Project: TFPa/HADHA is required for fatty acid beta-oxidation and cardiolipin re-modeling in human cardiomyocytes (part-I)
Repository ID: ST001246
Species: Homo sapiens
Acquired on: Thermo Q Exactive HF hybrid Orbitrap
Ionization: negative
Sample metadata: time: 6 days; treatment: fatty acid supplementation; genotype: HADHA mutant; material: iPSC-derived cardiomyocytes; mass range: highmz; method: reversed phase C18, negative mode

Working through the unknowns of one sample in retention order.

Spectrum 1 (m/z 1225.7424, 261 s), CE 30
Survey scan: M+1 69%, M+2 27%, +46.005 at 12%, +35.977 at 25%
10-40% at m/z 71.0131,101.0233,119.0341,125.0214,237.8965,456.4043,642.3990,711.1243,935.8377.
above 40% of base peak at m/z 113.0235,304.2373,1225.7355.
Likely formula C60H110N2O23 ([M-H]-, ion C60H109N2O23-). Confidence 0.74.
Peak assignments: 71.0131 = C3H3O2-; 113.0235 = C5H5O3-; 119.0341 = C4H7O4-; 456.4043 = C27H54NO4-; 1225.7355 = precursor
Structure candidates, most likely first: 0.16 Gb4Cer d18:1/16:0, CCCCCCCCCCCCCC=CC(O)C(COC1OC(CO)C(OC2OC(CO)C(OC3OC(CO)C(O)C(OC4OC(CO)C(O)C(O)C4NC(C)=O)C3O)C(O)C2O)C(O)C1O)NC(=O)CCCCCCCCCCCCCCC as [M-H]-; 0.13 GM3 d18:1/18:0, CCCCCCCCCCCCCC=CC(O)C(COC1OC(CO)C(OC2OC(CO)C(O)C(OC3(C(=O)O)CC(O)C(NC(C)=O)C(C(O)C(O)CO)O3)C2O)C(O)C1O)NC(=O)CCCCCCCCCCCCCCCCC as [M+HCOO]-; 0.07 GA1 d18:1/16:0, CCCCCCCCCCCCCC=CC(O)C(COC1OC(CO)C(OC2OC(CO)C(OC3OC(CO)C(O)C(OC4OC(CO)C(O)C(O)C4O)C3NC(C)=O)C(O)C2O)C(O)C1O)NC(=O)CCCCCCCCCCCCCCC as [M-H]-; 0.05 iGb4Cer d18:1/16:0, CCCCCCCCCCCCCC=CC(O)C(COC1OC(CO)C(OC2OC(CO)C(O)C(OC3OC(CO)C(O)C(OC4OC(CO)C(O)C(O)C4NC(C)=O)C3O)C2O)C(O)C1O)NC(=O)CCCCCCCCCCCCCCC as [M-H]-; 0.04 Gb4Cer d18:0/16:1, CCCCCCCCCC=CCCCCC(=O)NC(COC1OC(CO)C(OC2OC(CO)C(OC3OC(CO)C(O)C(OC4OC(CO)C(O)C(O)C4NC(C)=O)C3O)C(O)C2O)C(O)C1O)C(O)CCCCCCCCCCCCCCC as [M-H]-; 0.55 something else

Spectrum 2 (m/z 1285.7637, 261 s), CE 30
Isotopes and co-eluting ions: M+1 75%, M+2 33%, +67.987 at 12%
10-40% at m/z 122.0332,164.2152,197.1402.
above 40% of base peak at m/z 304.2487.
Tentative composition C62H113N2O25-. Another ion of the same compound would help confirm this. Confidence 0.72.
Peak assignments: 304.2487 = C16H34NO4-

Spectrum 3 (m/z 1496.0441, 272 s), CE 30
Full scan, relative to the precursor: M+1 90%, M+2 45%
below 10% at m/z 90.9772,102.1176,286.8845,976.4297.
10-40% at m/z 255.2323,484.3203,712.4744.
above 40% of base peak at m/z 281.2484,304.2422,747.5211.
Tentative composition C80H153O20P2-.
Peak assignments: 255.2323 = C16H31O2-; 281.2484 = C18H33O2-; 304.2422 = C20H32O2-•; 484.3203 = C30H44O5-•

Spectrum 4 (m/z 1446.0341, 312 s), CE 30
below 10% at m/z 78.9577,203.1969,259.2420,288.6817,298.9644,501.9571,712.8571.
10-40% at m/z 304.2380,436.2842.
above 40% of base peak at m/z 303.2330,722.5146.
Tentative composition C82H147N2O14P2-. Another ion of the same compound would help confirm this. Confidence 0.82.
Peak assignments: 259.2420 = C19H31-; 303.2330 = C20H31O2-; 501.9571 = C16H10NO14P2-

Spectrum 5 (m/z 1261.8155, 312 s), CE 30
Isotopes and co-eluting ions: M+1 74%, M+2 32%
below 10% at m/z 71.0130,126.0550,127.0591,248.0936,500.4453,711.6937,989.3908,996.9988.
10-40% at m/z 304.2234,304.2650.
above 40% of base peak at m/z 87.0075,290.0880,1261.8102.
Likely formula C65H118N2O21 ([M-H]-, ion C65H117N2O21-). A better scan would help confirm this. Confidence 0.71.
Peak assignments: 71.0130 = C3H3O2-; 248.0936 = C13H14NO4-; 290.0880 = C11H16NO8-; 304.2650 = C20H34NO-; 500.4453 = C33H58NO2-; 1261.8102 = precursor
Structure candidates for C65H118N2O21 [M-H]-, most likely first: 0.29 GM3 d18:1/24:1, CCCCCCCCC=CCCCCCCCCCCCCCC(=O)NC(COC1OC(CO)C(OC2OC(CO)C(O)C(OC3(C(=O)O)CC(O)C(NC(C)=O)C(C(O)C(O)CO)O3)C2O)C(O)C1O)C(O)C=CCCCCCCCCCCCCC; 0.03 GM3 d20:1/22:1, CCCCCCCCC=CCCCCCCCCCCCC(=O)NC(COC1OC(CO)C(OC2OC(CO)C(O)C(OC3(C(=O)O)CC(O)C(NC(C)=O)C(C(O)C(O)CO)O3)C2O)C(O)C1O)C(O)C=CCCCCCCCCCCCCCCC; 0.03 GM3 d20:0/22:2, CCCCCC=CCC=CCCCCCCCCCCCC(=O)NC(COC1OC(CO)C(OC2OC(CO)C(O)C(OC3(C(=O)O)CC(O)C(NC(C)=O)C(C(O)C(O)CO)O3)C2O)C(O)C1O)C(O)CCCCCCCCCCCCCCCCC; 0.65 something else

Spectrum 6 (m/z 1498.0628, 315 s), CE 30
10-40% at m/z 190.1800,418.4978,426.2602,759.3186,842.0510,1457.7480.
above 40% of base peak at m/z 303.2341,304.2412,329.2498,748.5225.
Probably PE O-38:6, C43H76NO7P, as [2M-H]-. Another ion of the same compound would help confirm this. Confidence 0.85.
Peak assignments: 303.2341 = C20H31O2-

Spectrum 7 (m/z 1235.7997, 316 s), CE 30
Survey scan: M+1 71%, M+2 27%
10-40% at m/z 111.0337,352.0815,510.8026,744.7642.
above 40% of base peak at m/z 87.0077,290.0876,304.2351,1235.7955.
Tentative composition C63H115N2O21-.

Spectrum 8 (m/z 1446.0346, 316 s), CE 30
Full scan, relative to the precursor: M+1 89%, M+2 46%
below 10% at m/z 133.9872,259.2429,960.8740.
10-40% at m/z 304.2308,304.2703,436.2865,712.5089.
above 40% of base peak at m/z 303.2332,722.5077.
Probably PE O-36:5, C41H74NO7P, as [2M-H]-. Another ion of the same compound would help confirm this. Confidence 0.79.
Peak assignments: 259.2429 = C19H31-; 303.2332 = C20H31O2-; 436.2865 = C28H38NO3-

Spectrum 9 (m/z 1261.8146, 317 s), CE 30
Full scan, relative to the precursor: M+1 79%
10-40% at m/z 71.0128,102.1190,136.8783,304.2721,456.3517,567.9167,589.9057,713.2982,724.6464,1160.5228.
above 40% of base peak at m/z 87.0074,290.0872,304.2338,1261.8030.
Tentative composition C65H117N2O21-. A better scan would help confirm this.

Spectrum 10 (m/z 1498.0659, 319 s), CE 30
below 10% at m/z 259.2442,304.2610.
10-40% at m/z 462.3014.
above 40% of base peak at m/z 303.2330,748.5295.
Tentative composition C86H151N2O14P2-. Likely class: Glycerophospholipids. Another ion of the same compound would help confirm this. Confidence 0.85.
Peak assignments: 259.2442 = C19H31-; 303.2330 = C20H31O2-; 462.3014 = C30H40NO3-

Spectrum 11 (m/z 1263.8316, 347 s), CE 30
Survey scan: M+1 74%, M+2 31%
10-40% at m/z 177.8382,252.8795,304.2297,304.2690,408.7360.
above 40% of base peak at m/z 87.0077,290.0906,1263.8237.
[M-H]- of C65H120N2O21; a weak lead is GM3 d20:1/22:0, CCCCCCCCCCCCCCCC=CC(O)C(COC1OC(CO)C(OC2OC(CO)C(O)C(OC3(C(=O)O)CC(O)C(NC(C)=O)C(C(O)C(O)CO)O3)C2O)C(O)C1O)NC(=O)CCCCCCCCCCCCCCCCCCCCC or something close to it.

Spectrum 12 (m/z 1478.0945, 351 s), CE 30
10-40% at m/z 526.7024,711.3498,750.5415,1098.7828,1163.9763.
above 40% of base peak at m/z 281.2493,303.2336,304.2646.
Tentative composition C84H155N2O14P2-.
Peak assignments: 281.2493 = C18H33O2-; 303.2336 = C20H31O2-; 304.2646 = C20H34NO-

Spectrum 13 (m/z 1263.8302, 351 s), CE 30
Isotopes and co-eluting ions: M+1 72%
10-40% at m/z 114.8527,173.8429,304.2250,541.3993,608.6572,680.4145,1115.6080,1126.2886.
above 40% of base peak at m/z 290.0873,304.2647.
Likely formula C65H120N2O21 ([M-H]-, ion C65H119N2O21-). Confidence 0.74.
Peak assignments: 290.0873 = C11H16NO8-; 304.2647 = C20H34NO-
Structure candidates for C65H120N2O21 [M-H]-, most likely first: 0.30 GM3 d18:1/24:0, CCCCCCCCCCCCCC=CC(O)C(COC1OC(CO)C(OC2OC(CO)C(O)C(OC3(C(=O)O)CC(O)C(NC(C)=O)C(C(O)C(O)CO)O3)C2O)C(O)C1O)NC(=O)CCCCCCCCCCCCCCCCCCCCCCC; 0.20 GM3 d20:1/22:0, CCCCCCCCCCCCCCCC=CC(O)C(COC1OC(CO)C(OC2OC(CO)C(O)C(OC3(C(=O)O)CC(O)C(NC(C)=O)C(C(O)C(O)CO)O3)C2O)C(O)C1O)NC(=O)CCCCCCCCCCCCCCCCCCCCC; 0.09 GM3 d18:0/24:1, CCCCCCCCC=CCCCCCCCCCCCCCC(=O)NC(COC1OC(CO)C(OC2OC(CO)C(O)C(OC3(C(=O)O)CC(O)C(NC(C)=O)C(C(O)C(O)CO)O3)C2O)C(O)C1O)C(O)CCCCCCCCCCCCCCC; 0.05 GM3 d20:0/22:1, CCCCCCCCC=CCCCCCCCCCCCC(=O)NC(COC1OC(CO)C(OC2OC(CO)C(O)C(OC3(C(=O)O)CC(O)C(NC(C)=O)C(C(O)C(O)CO)O3)C2O)C(O)C1O)C(O)CCCCCCCCCCCCCCCCC; 0.36 something else

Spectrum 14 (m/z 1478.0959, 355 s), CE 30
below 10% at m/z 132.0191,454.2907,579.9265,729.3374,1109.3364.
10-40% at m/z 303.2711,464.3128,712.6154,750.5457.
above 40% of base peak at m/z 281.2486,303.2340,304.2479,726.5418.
Tentative composition C84H155N2O14P2-. Another ion of the same compound would help confirm this. Confidence 0.79.
Peak assignments: 281.2486 = C18H33O2-; 303.2340 = C20H31O2-; 304.2479 = C16H34NO4-; 464.3128 = C23H47NO6P-

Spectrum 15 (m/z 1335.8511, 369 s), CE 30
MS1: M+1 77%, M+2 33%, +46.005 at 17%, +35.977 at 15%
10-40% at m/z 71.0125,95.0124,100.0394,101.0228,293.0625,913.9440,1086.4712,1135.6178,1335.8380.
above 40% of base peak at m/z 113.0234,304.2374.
Tentative composition C68H123N2O23-. Confidence 0.57.
Peak assignments: 100.0394 = C4H6NO2-; 113.0234 = C5H5O3-; 293.0625 = C9H13N2O9-; 1135.6178 = C55H93NO23-•; 1335.8380 = precursor
Structure candidates for C68H124N2O23 [M-H]-, most likely first: 0.39 Gb4Cer d18:1/24:1, CCCCCCCCC=CCCCCCCCCCCCCCC(=O)NC(COC1OC(CO)C(OC2OC(CO)C(OC3OC(CO)C(O)C(OC4OC(CO)C(O)C(O)C4NC(C)=O)C3O)C(O)C2O)C(O)C1O)C(O)C=CCCCCCCCCCCCCC; 0.61 something else

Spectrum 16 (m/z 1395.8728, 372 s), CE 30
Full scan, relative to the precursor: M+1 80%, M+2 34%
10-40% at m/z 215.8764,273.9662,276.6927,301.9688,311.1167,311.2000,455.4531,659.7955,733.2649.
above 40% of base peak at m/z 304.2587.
Tentative composition C70H127N2O25-. Another ion of the same compound would help confirm this. Much of the strong signal is not assigned to this ion.

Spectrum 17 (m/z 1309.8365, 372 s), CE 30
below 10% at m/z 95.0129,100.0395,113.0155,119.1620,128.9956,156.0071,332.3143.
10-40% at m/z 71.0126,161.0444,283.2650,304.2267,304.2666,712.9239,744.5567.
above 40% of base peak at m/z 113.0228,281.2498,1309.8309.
Tentative composition C66H121N2O23-. The spectrum may be mixed.

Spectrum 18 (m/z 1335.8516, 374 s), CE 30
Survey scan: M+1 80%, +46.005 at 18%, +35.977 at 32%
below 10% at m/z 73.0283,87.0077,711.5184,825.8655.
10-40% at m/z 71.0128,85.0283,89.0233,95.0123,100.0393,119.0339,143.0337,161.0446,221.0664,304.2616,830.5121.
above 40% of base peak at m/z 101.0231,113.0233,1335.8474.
Likely formula C68H124N2O23 ([M-H]-, ion C68H123N2O23-).

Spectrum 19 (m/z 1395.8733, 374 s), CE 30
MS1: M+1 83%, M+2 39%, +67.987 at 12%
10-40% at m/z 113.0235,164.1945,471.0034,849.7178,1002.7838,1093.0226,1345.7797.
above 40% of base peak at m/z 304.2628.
Tentative composition C70H127N2O25-. Another ion of the same compound would help confirm this. Confidence 0.70.
Peak assignments: 113.0235 = C5H5O3-; 1002.7838 = C56H108NO13-

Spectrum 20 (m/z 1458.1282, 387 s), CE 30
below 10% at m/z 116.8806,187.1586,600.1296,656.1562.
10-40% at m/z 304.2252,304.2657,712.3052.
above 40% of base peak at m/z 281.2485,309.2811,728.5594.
Tentative composition C82H159N2O14P2-. Another ion of the same compound would help confirm this. Confidence 0.81.
Peak assignments: 281.2485 = C18H33O2-; 304.2657 = C20H34NO-; 309.2811 = C20H37O2-

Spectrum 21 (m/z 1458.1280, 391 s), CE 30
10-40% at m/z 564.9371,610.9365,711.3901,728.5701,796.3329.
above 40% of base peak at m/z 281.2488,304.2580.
Tentative composition C82H159N2O14P2-. Another ion of the same compound would help confirm this. Much of the strong signal is not assigned to this ion.

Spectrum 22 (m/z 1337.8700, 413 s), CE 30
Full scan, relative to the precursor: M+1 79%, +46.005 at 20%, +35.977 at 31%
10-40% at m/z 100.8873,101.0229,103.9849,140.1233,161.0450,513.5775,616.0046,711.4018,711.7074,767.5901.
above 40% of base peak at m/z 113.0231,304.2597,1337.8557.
Tentative composition C68H125N2O23-.

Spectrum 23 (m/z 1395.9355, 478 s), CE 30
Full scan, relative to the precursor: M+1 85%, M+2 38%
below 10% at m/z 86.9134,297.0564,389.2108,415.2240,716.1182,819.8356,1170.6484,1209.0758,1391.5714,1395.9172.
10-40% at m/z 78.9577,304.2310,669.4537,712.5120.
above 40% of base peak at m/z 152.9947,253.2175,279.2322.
Tentative composition C77H137O17P2-. Confidence 0.53.
Peak assignments: 253.2175 = C16H29O2-; 279.2322 = C18H31O2-; 415.2240 = C21H36O6P-; 1395.9172 = precursor

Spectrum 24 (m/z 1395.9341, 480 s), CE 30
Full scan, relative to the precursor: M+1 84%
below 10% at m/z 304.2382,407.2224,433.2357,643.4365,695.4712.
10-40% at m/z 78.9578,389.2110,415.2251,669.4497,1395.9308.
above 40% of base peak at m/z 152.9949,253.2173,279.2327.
Tentative composition C77H137O17P2-. Confidence 0.53.
Peak assignments: 152.9949 = C3H6O5P-; 253.2173 = C16H29O2-; 279.2327 = C18H31O2-; 407.2224 = C26H31O4-; 415.2251 = C21H36O6P-; 433.2357 = C21H38O7P-; 1395.9308 = precursor

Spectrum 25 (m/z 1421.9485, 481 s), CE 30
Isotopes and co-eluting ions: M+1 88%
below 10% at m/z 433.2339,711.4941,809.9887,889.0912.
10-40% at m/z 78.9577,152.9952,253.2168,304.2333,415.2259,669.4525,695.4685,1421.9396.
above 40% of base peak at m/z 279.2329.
Likely formula C79H140O17P2 ([M-H]-, ion C79H139O17P2-). Likely class: Glycerophospholipids. Confidence 0.71.
Peak assignments: 152.9952 = C3H6O5P-; 253.2168 = C16H29O2-; 279.2329 = C18H31O2-; 433.2339 = C21H38O7P-; 1421.9396 = precursor
